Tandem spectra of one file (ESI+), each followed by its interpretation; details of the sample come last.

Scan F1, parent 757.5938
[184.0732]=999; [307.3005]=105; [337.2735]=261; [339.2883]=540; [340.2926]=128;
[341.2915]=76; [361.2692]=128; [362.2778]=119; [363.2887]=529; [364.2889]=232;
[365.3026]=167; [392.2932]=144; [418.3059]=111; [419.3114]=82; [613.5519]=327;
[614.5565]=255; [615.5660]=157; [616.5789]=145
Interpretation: Tentative composition C43H83NO7P+. What was isolated is the M+1 isotope of that ion. RT 9.9 min.

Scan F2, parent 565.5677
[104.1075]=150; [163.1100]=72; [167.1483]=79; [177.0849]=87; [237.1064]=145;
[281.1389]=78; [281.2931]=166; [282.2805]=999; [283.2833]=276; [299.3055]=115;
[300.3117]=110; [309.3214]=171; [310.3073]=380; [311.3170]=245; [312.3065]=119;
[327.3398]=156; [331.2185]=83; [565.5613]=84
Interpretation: Tentative composition C36H73N2O2+. This scan alone may not settle the call. RT 9.9 min.

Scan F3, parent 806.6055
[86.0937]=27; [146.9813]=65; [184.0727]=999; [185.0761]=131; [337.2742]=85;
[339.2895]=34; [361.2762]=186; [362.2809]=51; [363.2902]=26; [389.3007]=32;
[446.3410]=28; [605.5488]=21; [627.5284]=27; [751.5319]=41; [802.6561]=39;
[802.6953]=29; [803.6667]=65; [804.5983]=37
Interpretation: Tentative composition C47H85NO7P+. This scan alone may not settle the call. RT 9.9 min.

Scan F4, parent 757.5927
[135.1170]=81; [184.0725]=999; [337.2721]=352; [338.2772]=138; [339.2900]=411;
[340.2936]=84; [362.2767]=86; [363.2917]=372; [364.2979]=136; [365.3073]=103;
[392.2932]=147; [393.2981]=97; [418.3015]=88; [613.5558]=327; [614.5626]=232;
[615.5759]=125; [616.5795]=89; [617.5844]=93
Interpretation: Tentative composition C43H83NO7P+. What was isolated is the M+1 isotope of that ion. RT 9.9 min.

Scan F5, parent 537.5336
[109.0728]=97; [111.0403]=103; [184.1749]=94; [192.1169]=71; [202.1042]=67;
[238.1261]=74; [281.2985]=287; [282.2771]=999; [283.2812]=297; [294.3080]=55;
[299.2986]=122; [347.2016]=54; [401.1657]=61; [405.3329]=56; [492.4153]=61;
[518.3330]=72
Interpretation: [M+H]+ of C34H68N2O2; a weak lead is N-[2-(hexadecanoylamino)ethyl]hexadecanamide, CCCCCCCCCCCCCCCC(=O)NCCNC(=O)CCCCCCCCCCCCCCC or something close to it. This scan alone may not settle the call. RT 9.9 min.
Fragment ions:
282.2771 C18H36NO+
Possible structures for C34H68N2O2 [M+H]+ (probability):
N-[2-(hexadecanoylamino)ethyl]hexadecanamide, CCCCCCCCCCCCCCCC(=O)NCCNC(=O)CCCCCCCCCCCCCCC: 0.70
none of these: 0.30

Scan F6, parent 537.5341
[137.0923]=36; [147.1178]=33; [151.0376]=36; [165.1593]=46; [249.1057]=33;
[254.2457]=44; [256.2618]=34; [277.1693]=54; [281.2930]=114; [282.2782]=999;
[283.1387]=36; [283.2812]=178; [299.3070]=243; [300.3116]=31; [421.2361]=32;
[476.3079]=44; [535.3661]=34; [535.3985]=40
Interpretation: [M+H]+ of C34H68N2O2; a weak lead is N-[2-(hexadecanoylamino)ethyl]hexadecanamide, CCCCCCCCCCCCCCCC(=O)NCCNC(=O)CCCCCCCCCCCCCCC or something close to it. This scan alone may not settle the call. RT 9.9 min.
Fragment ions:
254.2457 C16H32NO+
281.2930 C18H37N2+
282.2782 C18H36NO+
Possible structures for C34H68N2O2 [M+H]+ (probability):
N-[2-(hexadecanoylamino)ethyl]hexadecanamide, CCCCCCCCCCCCCCCC(=O)NCCNC(=O)CCCCCCCCCCCCCCC: 0.59
none of these: 0.41

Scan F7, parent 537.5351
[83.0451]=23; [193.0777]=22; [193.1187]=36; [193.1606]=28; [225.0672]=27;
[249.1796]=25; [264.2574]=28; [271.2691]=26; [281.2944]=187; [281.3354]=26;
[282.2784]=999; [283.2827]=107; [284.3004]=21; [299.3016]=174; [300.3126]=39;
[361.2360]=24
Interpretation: [M+H]+ of C34H68N2O2; a weak lead is N-[2-(hexadecanoylamino)ethyl]hexadecanamide, CCCCCCCCCCCCCCCC(=O)NCCNC(=O)CCCCCCCCCCCCCCC or something close to it. This scan alone may not settle the call. RT 10.0 min.
Fragment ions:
281.2944 C18H37N2+
282.2784 C18H36NO+
Possible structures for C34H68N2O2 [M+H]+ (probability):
N-[2-(hexadecanoylamino)ethyl]hexadecanamide, CCCCCCCCCCCCCCCC(=O)NCCNC(=O)CCCCCCCCCCCCCCC: 0.59
none of these: 0.41

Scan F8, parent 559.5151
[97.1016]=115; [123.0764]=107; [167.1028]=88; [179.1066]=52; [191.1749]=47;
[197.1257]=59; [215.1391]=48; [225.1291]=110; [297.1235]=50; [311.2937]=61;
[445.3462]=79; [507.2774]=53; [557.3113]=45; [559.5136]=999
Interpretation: Tentative composition C34H68N2NaO2+. Another ion of the same compound would help confirm this. RT 10.0 min.

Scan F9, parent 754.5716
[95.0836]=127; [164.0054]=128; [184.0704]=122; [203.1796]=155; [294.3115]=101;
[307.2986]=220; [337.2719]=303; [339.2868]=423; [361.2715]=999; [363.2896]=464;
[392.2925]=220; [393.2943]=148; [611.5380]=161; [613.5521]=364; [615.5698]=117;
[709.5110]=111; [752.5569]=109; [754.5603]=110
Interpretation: Ion formula C43H81NO7P+; adduct and structure open. This scan alone may not settle the call. RT 10.0 min.
Fragment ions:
307.2986 C21H39O+
337.2719 C21H37O3+
339.2868 C21H39O3+
361.2715 C23H37O3+
363.2896 C26H37N+•
392.2925 C27H38NO+
611.5380 C41H71O3+ (loss of C2H10NO4P)
613.5521 C41H73O3+ (loss of C2H8NO4P)
615.5698 C41H75O3+ (loss of C2H6NO4P)
709.5110 C41H74O7P+ (loss of C2H7N)

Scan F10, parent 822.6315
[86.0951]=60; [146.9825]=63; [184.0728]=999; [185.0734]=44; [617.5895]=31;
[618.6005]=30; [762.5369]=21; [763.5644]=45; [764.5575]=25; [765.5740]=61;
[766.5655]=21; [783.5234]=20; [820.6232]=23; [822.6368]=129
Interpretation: Likely formula C48H88NO7P ([M+H]+, ion C48H89NO7P+). RT 10.0 min.
Fragment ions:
86.0951 C5H12N+
146.9825 C4H4O4P+
765.5740 C45H82O7P+ (loss of C3H7N)
822.6368 C48H89NO7P+ precursor

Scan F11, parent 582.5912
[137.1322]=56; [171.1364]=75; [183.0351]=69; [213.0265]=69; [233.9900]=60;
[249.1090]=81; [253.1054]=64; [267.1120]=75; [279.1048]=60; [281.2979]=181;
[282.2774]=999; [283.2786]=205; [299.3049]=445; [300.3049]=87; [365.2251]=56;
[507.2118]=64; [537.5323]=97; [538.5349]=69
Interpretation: Tentative composition C36H76N3O2+. Another ion of the same compound would help confirm this. RT 10.1 min.
Fragment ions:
137.1322 C10H17+
171.1364 C10H19O2+
282.2774 C18H36NO+
299.3049 C18H39N2O+
537.5323 C34H69N2O2+ (loss of C2H7N)

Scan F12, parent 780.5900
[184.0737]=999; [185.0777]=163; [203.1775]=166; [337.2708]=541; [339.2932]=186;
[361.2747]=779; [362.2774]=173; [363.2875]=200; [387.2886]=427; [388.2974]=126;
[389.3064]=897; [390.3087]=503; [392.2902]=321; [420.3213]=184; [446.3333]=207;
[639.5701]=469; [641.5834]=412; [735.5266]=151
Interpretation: Tentative composition C45H83NO7P+. RT 10.1 min.
Fragment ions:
203.1775 C15H23+
337.2708 C21H37O3+
361.2747 C26H35N+•
363.2875 C23H39O3+
388.2974 C28H38N+
389.3064 C28H39N+•
390.3087 C21H45NO3P+
446.3333 C28H46O4+•
639.5701 C43H75O3+ (loss of C2H8NO4P)
641.5834 C43H77O3+ (loss of C2H6NO4P)
735.5266 C43H76O7P+ (loss of C2H7N)

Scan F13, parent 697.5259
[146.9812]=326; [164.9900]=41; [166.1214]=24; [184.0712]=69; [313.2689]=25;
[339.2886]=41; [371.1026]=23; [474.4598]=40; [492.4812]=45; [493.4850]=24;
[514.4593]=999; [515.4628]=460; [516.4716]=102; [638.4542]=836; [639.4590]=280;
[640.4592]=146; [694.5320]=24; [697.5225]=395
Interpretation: Tentatively the lipid SM 32:1;O2 (C37H75N2O6P, [M+Na]+). This scan alone may not settle the call. RT 10.2 min.
Fragment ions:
146.9812 C2H5NaO4P+
514.4593 C34H60NO2+ (loss of C3H15NNaO4P)
697.5225 C37H75N2NaO6P+ precursor

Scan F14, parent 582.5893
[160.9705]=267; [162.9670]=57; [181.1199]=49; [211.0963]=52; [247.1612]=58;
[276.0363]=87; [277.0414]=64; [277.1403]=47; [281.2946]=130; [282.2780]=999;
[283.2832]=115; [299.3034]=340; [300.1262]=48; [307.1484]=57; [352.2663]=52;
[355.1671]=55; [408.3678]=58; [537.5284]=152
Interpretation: Tentative composition C36H76N3O2+. Another ion of the same compound would help confirm this. RT 10.2 min.
Fragment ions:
281.2946 C18H37N2+
282.2780 C18H36NO+
299.3034 C18H39N2O+
537.5284 C34H69N2O2+ (loss of C2H7N)

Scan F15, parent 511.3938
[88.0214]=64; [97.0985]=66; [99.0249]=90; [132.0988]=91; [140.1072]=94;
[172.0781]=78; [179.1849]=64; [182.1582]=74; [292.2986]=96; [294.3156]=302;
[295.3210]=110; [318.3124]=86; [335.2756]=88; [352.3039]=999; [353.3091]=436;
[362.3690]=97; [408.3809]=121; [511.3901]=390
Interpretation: No confident formula. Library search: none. RT 10.2 min.

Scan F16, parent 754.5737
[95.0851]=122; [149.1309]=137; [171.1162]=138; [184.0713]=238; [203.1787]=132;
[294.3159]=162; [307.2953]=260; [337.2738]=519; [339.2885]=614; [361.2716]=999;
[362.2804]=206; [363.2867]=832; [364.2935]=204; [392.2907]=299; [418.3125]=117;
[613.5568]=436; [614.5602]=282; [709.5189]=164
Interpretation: Ion formula C43H81NO7P+; adduct and structure open. This scan alone may not settle the call. RT 10.3 min.
Fragment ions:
95.0851 C7H11+
149.1309 C11H17+
171.1162 C13H15+
203.1787 C15H23+
337.2738 C24H35N+•
339.2885 C21H39O3+
361.2716 C23H37O3+
363.2867 C23H39O3+
364.2935 C19H43NO3P+
614.5602 C37H77NO3P+ (loss of C6H4O4)

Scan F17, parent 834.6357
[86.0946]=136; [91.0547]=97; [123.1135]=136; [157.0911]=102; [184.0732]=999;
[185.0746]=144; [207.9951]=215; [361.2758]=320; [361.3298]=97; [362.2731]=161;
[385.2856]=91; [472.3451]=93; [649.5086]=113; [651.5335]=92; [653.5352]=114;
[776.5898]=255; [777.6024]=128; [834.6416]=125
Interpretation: Tentative composition C49H89NO7P+. RT 10.4 min.

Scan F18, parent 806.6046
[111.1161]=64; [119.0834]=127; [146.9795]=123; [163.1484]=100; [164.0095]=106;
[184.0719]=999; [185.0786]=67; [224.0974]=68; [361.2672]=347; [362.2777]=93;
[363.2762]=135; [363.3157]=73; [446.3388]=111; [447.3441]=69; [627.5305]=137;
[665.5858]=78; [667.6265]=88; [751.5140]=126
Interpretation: Tentative composition C47H85NO7P+. RT 10.4 min.
Fragment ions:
111.1161 C8H15+
164.0095 C4H7NO4P+
185.0786 C9H13O4+
362.2777 C19H41NO3P+
363.2762 C22H37NO3+•
446.3388 C24H49NO4P+
447.3441 C28H47O4+
627.5305 C41H71O4+ (loss of C6H14NO3P)
665.5858 C45H77O3+ (loss of C2H8NO4P)

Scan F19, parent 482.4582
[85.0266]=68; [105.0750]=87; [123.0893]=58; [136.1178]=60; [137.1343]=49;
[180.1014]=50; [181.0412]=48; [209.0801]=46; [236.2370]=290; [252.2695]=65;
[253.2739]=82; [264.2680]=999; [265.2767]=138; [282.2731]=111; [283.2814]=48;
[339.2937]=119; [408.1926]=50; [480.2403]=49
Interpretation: Tentative composition C30H60NO3+. This scan alone may not settle the call. RT 10.5 min.
Fragment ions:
236.2370 C16H30N+
264.2680 C18H34N+

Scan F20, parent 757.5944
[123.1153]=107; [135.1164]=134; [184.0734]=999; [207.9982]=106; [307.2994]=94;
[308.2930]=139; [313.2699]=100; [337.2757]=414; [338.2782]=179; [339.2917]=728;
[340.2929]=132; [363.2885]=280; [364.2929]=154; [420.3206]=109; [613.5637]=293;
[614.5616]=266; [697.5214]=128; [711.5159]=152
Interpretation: Small ions: 135.1164 C10H15+, 123.1153 C9H15+. No confident formula. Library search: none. RT 10.5 min.

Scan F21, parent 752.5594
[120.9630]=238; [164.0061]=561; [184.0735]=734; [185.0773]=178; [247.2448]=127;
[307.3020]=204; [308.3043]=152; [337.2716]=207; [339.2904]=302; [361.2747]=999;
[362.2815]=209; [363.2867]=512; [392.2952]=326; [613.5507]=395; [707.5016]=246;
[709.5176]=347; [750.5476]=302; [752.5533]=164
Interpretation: Tentative composition C43H79NO7P+. RT 10.7 min.
Fragment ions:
337.2716 C21H37O3+
339.2904 C24H37N+•
361.2747 C26H35N+•
362.2815 C26H36N+
363.2867 C23H39O3+
613.5507 C41H73O3+ (loss of C2H6NO4P)

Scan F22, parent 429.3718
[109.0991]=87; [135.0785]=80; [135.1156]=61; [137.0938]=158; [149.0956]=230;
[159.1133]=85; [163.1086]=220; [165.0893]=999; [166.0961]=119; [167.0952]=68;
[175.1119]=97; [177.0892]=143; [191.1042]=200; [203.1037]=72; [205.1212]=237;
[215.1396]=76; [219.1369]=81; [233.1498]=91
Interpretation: Ion formula C29H49O2+; adduct and structure open. This scan alone may not settle the call. RT 10.8 min.
Fragment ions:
135.1156 C10H15+
149.0956 C10H13O+
165.0893 C10H13O2+
177.0892 C11H13O2+
191.1042 C12H15O2+
205.1212 C13H17O2+
219.1369 C14H19O2+

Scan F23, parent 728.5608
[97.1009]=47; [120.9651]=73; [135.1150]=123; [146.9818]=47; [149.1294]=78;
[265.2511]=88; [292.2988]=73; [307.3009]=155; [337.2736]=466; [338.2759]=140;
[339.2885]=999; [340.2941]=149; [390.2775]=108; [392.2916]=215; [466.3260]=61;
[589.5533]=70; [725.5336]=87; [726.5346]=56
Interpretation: Tentative composition C41H79NO7P+. RT 10.9 min.
Fragment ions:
97.1009 C7H13+
135.1150 C10H15+
265.2511 C18H33O+
292.2988 C20H38N+
339.2885 C21H39O3+
390.2775 C27H36NO+
466.3260 C23H49NO6P+
589.5533 C39H73O3+ (loss of C2H6NO4P)

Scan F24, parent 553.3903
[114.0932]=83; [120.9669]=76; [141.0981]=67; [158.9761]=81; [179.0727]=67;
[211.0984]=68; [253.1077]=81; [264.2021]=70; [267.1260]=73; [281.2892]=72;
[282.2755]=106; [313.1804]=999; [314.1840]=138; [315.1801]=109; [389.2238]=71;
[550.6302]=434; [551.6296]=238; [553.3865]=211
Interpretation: Tentative composition C30H58NaO5S+. This scan alone may not settle the call. RT 10.9 min.

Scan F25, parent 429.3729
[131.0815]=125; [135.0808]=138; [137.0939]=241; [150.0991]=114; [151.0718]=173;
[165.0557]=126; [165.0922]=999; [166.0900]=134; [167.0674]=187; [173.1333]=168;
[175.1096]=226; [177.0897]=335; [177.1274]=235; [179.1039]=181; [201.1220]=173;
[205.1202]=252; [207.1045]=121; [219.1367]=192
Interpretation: Tentative composition C29H49O2+. RT 10.9 min.

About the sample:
Source: Homo sapiens
MS platform: maXis
Study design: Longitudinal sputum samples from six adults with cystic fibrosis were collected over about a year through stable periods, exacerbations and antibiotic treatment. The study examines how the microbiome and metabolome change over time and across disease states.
Extract: ethyl acetate and methanol
Material: sputum
Method: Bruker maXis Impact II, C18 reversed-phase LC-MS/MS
Clinical group: cystic fibrosis
Project: Longitudinal CF Sputum Samples
Repository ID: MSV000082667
